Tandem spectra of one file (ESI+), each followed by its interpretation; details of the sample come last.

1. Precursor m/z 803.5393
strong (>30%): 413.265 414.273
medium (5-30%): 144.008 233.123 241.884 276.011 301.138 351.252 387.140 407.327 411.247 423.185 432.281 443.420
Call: Ion formula probably C48H76NaO8+. Confidence 0.54. Eluted at 185 s.
Peaks: m/z 301.138 C16H22NaO4+; m/z 411.247 C24H36NaO4+; m/z 423.185 C25H27O6+; m/z 443.420 C29H56NaO+

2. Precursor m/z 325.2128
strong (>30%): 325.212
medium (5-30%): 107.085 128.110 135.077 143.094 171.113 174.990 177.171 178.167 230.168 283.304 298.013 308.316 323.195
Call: Ion formula probably C20H30NaO2+. This ion alone may not settle the call. Eluted at 153 s.

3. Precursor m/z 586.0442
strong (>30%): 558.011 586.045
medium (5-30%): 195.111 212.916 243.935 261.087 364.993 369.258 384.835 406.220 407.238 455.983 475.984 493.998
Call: Neutral losses: C2H4 to 558.011. Eluted at 525 s.

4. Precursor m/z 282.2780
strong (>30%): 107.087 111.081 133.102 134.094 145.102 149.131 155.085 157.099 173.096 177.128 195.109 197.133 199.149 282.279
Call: Ion formula probably C18H36NO+. This scan alone may not settle the call. Much of the strong signal is not assigned to this ion. Eluted at 417 s.

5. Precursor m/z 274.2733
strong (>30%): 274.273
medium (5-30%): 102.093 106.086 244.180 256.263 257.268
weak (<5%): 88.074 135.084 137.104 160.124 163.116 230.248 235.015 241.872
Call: Ion formula probably C16H36NO2+. Eluted at 361 s.

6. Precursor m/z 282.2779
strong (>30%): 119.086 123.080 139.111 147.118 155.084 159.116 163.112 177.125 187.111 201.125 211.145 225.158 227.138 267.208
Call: Ion formula probably C18H36NO+. This scan alone may not settle the call. Much of the strong signal is not assigned to this ion. Eluted at 178 s.

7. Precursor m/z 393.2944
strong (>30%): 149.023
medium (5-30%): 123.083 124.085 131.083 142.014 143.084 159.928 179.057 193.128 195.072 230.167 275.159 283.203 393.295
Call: Ion formula probably C22H42NaO4+. This scan alone may not settle the call. Eluted at 182 s.

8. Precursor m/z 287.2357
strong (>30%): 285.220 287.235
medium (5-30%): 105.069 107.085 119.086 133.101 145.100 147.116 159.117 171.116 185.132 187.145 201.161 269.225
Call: Ion formula C20H31O+; adduct and structure open. Confidence 1.00. Eluted at 417 s.
Peaks: m/z 105.069 C8H9+; m/z 107.085 C8H11+; m/z 119.086 C9H11+; m/z 133.101 C10H13+; m/z 145.100 C11H13+; m/z 147.116 C11H15+; m/z 159.117 C12H15+; m/z 171.116 C13H15+; m/z 185.132 C14H17+; m/z 269.225 C20H29+; m/z 287.235 precursor

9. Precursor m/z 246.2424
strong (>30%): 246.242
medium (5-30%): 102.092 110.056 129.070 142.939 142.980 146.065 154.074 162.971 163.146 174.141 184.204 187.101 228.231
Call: Ion formula probably C14H32NO2+. This scan alone may not settle the call. Eluted at 588 s.

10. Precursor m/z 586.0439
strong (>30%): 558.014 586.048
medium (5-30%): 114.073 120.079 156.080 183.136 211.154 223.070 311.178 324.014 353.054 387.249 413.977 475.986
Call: Neutral losses: C2H4 to 558.014. Eluted at 323 s.

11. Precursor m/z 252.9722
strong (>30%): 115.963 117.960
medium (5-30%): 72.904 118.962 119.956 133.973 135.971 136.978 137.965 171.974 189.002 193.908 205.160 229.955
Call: Reads as inorganic or metal-containing ion. This scan alone may not settle the call. Confidence 0.73. Eluted at 472 s.

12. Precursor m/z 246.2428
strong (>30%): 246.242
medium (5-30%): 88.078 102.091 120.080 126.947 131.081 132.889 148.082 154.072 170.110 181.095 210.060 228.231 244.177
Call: Ion formula probably C14H32NO2+. Eluted at 348 s.

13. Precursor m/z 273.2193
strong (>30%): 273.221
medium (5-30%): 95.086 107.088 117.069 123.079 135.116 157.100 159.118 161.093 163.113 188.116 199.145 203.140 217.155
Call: Ion formula probably C19H29O+. Eluted at 408 s.

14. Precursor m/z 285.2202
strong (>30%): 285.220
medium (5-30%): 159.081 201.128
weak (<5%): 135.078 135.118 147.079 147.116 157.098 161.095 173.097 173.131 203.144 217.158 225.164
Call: Ion formula probably C20H29O+. Confidence 0.66. Eluted at 170 s.
Peaks: m/z 135.118 C10H15+; m/z 147.079 C10H11O+; m/z 147.116 C11H15+; m/z 159.081 C11H11O+; m/z 161.095 C11H13O+; m/z 173.097 C12H13O+; m/z 173.131 C13H17+; m/z 201.128 C14H17O+; m/z 203.144 C14H19O+; m/z 217.158 C15H21O+; m/z 225.164 C17H21+; m/z 285.220 precursor

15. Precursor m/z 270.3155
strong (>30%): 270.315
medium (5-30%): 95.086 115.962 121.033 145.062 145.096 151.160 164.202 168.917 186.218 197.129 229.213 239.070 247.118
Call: Ion formula probably C18H40N+. Eluted at 374 s.

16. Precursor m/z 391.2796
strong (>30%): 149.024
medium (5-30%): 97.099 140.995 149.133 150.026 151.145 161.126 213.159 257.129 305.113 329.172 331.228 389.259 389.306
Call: Likely formula C24H38O4 ([M+H]+, ion C24H39O4+). This scan alone may not settle the call. Confidence 0.73. Eluted at 427 s.
Peaks: m/z 149.024 C8H5O3+; m/z 149.133 C11H17+; m/z 331.228 C21H31O3+

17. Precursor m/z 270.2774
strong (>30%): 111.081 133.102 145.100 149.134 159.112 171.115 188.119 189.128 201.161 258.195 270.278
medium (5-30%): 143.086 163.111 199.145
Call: Unknown. Eluted at 179 s.

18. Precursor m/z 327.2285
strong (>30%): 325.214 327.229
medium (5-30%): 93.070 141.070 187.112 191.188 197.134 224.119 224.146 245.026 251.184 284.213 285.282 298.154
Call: Ion formula probably C20H32NaO2+. This ion alone may not settle the call. Eluted at 393 s.

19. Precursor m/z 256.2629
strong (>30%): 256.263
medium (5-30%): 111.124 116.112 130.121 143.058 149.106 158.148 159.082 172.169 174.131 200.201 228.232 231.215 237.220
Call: Ion formula probably C16H34NO+. Eluted at 654 s.

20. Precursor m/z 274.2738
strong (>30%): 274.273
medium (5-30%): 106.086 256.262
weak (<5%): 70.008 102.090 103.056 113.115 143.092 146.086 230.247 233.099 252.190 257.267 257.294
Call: Ion formula probably C16H36NO2+. Confidence 0.85. Eluted at 600 s.
Peaks: m/z 102.090 C5H12NO+; m/z 106.086 C4H12NO2+; m/z 230.247 C14H32NO+; m/z 256.262 C16H34NO+; m/z 274.273 precursor
Structure candidates, most likely first: Palmitic acid, CCCCCCCCCCCCCCCC(=O)O as [M+NH4]+: 24%; Lauryldiethanolamine, CCCCCCCCCCCCN(CCO)CCO as [M+H]+: 6%; other: 70%

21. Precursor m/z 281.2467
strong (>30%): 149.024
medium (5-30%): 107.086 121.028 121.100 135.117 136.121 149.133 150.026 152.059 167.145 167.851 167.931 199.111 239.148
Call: By mass alone: 167.145 C11H19O+, 149.133 C11H17+, 107.086 C8H11+. Eluted at 160 s.

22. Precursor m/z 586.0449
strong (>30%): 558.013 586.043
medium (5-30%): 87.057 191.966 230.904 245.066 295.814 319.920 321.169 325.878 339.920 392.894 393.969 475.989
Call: Neutral losses: C2H4 to 558.013. By mass alone: 87.057 C3H7N2O+. Eluted at 71 s.

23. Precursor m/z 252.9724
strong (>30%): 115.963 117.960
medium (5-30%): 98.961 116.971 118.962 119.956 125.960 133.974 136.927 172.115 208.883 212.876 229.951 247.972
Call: Reads as inorganic or metal-containing ion. This scan alone may not settle the call. Confidence 0.76. Eluted at 235 s.

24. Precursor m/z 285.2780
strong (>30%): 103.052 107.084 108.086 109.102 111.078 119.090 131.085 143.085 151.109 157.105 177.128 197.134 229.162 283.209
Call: Ion formula probably C18H37O2+. This scan alone may not settle the call. Much of the strong signal is not assigned to this ion. Eluted at 645 s.

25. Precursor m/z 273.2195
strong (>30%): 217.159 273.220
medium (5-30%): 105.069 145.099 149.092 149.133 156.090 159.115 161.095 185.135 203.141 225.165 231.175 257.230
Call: Ion formula probably C19H29O+. Confidence 0.85. Eluted at 169 s.
Peaks: m/z 105.069 C8H9+; m/z 145.099 C11H13+; m/z 149.133 C11H17+; m/z 159.115 C12H15+; m/z 161.095 C11H13O+; m/z 217.159 C15H21O+; m/z 225.165 C17H21+; m/z 231.175 C16H23O+; m/z 273.220 precursor

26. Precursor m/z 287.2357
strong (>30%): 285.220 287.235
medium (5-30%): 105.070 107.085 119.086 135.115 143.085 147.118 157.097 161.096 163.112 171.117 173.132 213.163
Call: Ion formula C20H31O+; adduct and structure open. Confidence 1.00. Eluted at 175 s.
Peaks: m/z 105.070 C8H9+; m/z 107.085 C8H11+; m/z 119.086 C9H11+; m/z 135.115 C10H15+; m/z 143.085 C11H11+; m/z 147.118 C11H15+; m/z 161.096 C11H13O+; m/z 163.112 C11H15O+; m/z 171.117 C13H15+; m/z 173.132 C13H17+; m/z 213.163 C16H21+; m/z 287.235 precursor

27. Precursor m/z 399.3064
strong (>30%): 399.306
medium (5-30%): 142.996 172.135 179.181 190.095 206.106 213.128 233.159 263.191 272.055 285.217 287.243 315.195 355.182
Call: Ion formula probably C28H40Na+. This ion alone may not settle the call. Much of the strong signal is not assigned to this ion. Eluted at 172 s.

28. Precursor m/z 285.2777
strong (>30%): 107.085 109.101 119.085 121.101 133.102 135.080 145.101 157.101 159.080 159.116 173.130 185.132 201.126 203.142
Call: Ion formula probably C18H37O2+. This scan alone may not settle the call. Eluted at 411 s.

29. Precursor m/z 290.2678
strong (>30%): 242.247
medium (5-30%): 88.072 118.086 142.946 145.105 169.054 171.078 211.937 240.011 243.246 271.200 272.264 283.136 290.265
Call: Ion formula probably C16H36NO3+. This scan alone may not settle the call. Confidence 0.82. Eluted at 121 s.
Peaks: m/z 118.086 C5H12NO2+; m/z 242.247 C15H32NO+

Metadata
Mass spectrometer: maXis
Study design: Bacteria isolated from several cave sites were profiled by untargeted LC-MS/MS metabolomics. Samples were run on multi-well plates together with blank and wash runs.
Run type: blank
Project: Cave Bacteria Metabolic Profiling
